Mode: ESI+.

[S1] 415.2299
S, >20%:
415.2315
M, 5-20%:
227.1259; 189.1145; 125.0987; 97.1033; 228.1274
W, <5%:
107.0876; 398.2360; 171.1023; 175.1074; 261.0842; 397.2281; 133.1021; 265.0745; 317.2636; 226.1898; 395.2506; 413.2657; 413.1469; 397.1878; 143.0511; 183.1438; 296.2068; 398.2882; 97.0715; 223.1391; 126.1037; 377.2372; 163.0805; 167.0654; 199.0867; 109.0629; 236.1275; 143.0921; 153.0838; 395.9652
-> Tentative composition C21H35O8+. This ion alone may not settle the call. It comes off at 260 s.

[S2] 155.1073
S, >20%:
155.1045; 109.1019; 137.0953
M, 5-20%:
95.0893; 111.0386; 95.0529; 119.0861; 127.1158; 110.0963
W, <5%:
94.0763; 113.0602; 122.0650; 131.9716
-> Mass differences fit CH2O2 to 109.1019. Formula candidates: C9H15O2+, score 0.91. Top candidate: [M+H]+ of C9H14O2. If C9H15O2+: assigned ions: 137.0953 C9H13O+, 119.0861 C9H11+, 113.0602 C6H9O2+, 109.1019 C8H13+. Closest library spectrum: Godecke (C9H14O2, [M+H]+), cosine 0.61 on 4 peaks; too weak to name it. It comes off at 257 s.

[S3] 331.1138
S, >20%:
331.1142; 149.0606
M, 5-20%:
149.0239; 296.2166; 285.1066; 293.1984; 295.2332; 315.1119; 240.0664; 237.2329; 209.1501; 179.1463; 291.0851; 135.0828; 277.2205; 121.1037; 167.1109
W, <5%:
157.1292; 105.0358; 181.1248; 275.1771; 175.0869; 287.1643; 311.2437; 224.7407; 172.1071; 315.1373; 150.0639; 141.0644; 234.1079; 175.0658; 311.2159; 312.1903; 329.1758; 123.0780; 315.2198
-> Tentative composition C18H19O6+. This scan alone may not settle the call. It comes off at 255 s.

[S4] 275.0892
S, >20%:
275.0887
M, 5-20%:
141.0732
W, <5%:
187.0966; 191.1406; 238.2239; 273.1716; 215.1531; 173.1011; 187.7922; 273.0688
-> The ion is C13H16NaO5+. This ion alone may not settle the call. It comes off at 252 s.

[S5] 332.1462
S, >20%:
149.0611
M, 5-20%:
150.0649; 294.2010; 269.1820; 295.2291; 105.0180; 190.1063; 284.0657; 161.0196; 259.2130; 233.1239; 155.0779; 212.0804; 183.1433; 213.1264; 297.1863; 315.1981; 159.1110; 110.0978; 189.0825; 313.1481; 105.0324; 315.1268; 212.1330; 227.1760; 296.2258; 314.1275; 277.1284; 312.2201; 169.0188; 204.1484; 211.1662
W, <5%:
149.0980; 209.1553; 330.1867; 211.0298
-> Tentative composition C18H22NO5+. This scan alone may not settle the call. Estimated probability 0.82. It comes off at 262 s.
Annotated peaks: m/z 105.0180 C3H5O4+; m/z 105.0324 C7H5O+; m/z 110.0978 C7H12N+; m/z 149.0611 C9H9O2+ (loss of C9H13NO3); m/z 190.1063 C8H16NO4+ (loss of C10H6O); m/z 213.1264 C15H17O+ (loss of C3H5NO4)

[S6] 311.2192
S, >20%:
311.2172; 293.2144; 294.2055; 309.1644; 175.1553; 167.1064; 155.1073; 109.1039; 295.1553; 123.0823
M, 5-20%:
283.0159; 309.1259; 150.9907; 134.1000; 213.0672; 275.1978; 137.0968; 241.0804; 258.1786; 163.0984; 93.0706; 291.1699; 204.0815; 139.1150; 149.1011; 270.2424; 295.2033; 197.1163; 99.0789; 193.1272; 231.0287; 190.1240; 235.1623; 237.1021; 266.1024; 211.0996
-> Mass differences fit 2 H2O to 275.1978. By mass alone: 123.0823 C8H11O+, 93.0706 C7H9+. No confident formula. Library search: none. It comes off at 263 s.

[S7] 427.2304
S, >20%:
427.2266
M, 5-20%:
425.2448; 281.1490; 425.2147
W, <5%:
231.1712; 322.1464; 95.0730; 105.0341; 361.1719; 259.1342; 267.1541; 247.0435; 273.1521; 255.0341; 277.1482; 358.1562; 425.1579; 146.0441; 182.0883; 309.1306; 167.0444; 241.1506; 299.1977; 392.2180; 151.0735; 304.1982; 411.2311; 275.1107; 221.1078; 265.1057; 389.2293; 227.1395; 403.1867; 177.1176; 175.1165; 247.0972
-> The ion is C20H36NaO8+. This ion alone may not settle the call. It comes off at 251 s.

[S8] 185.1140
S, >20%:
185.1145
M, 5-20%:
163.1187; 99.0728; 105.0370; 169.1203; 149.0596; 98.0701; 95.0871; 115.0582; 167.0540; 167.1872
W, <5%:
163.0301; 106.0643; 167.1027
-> Mass differences fit H2O to 167.1027. By mass alone: 95.0871 C7H11+. No confident formula. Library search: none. It comes off at 254 s.

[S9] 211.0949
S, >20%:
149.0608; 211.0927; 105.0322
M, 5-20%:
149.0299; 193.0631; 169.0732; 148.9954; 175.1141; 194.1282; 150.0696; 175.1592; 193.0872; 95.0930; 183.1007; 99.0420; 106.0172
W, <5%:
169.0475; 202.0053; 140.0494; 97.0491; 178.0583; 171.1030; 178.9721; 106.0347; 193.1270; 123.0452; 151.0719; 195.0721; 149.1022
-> Formula candidates: C11H15O4+, score 0.70. Top candidate: [M+H]+ of C11H14O4. If C11H15O4+: peaks explained: 193.0872 C11H13O3+, 183.1007 C10H15O3+, 149.0608 C9H9O2+, 105.0322 C7H5O+. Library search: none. It comes off at 257 s.

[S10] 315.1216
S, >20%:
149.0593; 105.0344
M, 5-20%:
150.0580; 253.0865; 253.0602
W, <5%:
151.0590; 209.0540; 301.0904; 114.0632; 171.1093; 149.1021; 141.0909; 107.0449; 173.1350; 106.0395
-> Likely Diethylene glycol dibenzoate, O=C(OCCOCCOC(=O)c1ccccc1)c1ccccc1 (C18H18O5, [M+H]+). This scan alone may not settle the call. Estimated probability 0.87. It comes off at 259 s.
Candidates for C18H18O5 [M+H]+, with the chance of each: Diethylene glycol dibenzoate, O=C(OCCOCCOC(=O)c1ccccc1)c1ccccc1: 87%; something else: 13%
Annotated peaks: m/z 105.0344 C7H5O+ benzoyl; m/z 149.0593 C9H9O2+ (*CCOC(=O)c1ccccc1); m/z 253.0865 C16H13O3+ (loss of C2H6O2)

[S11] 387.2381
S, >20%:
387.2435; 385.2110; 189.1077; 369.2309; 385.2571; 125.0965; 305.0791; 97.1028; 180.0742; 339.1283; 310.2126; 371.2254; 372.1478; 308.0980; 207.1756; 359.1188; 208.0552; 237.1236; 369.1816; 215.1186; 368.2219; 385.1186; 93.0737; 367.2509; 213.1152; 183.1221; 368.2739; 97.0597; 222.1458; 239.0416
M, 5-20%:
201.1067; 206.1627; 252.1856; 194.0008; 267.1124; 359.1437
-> Mass differences fit H2O to 369.2309, C6H12O6 to 207.1756. By mass alone: 97.1028 C7H13+. No confident formula. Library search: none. It comes off at 251 s.

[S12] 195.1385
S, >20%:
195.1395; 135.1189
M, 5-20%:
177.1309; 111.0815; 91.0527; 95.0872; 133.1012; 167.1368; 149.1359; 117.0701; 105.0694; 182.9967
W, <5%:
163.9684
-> Tentative composition C12H19O2+. It comes off at 250 s.

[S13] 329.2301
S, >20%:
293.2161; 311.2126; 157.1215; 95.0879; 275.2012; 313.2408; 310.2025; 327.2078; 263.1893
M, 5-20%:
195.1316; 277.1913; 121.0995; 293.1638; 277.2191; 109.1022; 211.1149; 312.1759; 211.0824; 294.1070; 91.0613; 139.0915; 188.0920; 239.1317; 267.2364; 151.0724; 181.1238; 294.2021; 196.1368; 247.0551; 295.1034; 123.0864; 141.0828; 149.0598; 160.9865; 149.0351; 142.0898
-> Tentative composition C18H33O5+. This scan alone may not settle the call. Some main peaks are unassigned, so the spectrum may be mixed. It comes off at 264 s.

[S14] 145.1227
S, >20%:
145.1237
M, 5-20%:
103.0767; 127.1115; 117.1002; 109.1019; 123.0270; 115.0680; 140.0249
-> Tentative composition C8H17O2+. Estimated probability 0.87. It comes off at 262 s.
Candidates for C8H16O2 [M+H]+, with the chance of each: 2,2,3,5-tetramethyloxolan-3-ol, CC1CC(C)(O)C(C)(C)O1: 13%; 2,2,4-trimethyloxan-3-ol, CC1CCOC(C)(C)C1O: 3%; 2,2,3,4-tetramethyloxolan-3-ol, CC1COC(C)(C)C1(C)O: 3%; something else: 81%
Annotated peaks: m/z 103.0767 C5H11O2+ (loss of C3H6); m/z 109.1019 C8H13+ (loss of 2 H2O); m/z 127.1115 C8H15O+ (loss of H2O); m/z 145.1237 C8H17O2+ precursor

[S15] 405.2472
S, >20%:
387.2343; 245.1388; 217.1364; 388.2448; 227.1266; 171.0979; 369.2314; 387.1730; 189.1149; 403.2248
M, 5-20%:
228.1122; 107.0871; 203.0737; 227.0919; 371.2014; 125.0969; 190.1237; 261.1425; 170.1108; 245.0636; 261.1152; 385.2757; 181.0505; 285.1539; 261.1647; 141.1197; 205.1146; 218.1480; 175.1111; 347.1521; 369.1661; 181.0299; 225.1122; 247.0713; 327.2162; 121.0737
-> Tentative composition C20H37O8+. It comes off at 249 s.
Annotated peaks: m/z 107.0871 C8H11+; m/z 125.0969 C8H13O+; m/z 175.1111 C12H15O+; m/z 181.0505 C9H9O4+; m/z 227.1266 C12H19O4+ (loss of C8H18O4); m/z 245.1388 C12H21O5+ (loss of C8H16O3); m/z 285.1539 C11H25O8+ (loss of C9H12); m/z 327.2162 C18H31O5+ (loss of C2H6O3); m/z 369.2314 C20H33O6+ (loss of 2 H2O); m/z 387.2343 C20H35O7+ (loss of H2O)

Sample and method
Organism: Homo sapiens
Acquired on: maXis
Treatment: decomposition of donor body outdoors
Extract: 80% methanol
Method: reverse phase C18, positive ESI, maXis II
Clinical group: deceased
Material: skin swab
Title: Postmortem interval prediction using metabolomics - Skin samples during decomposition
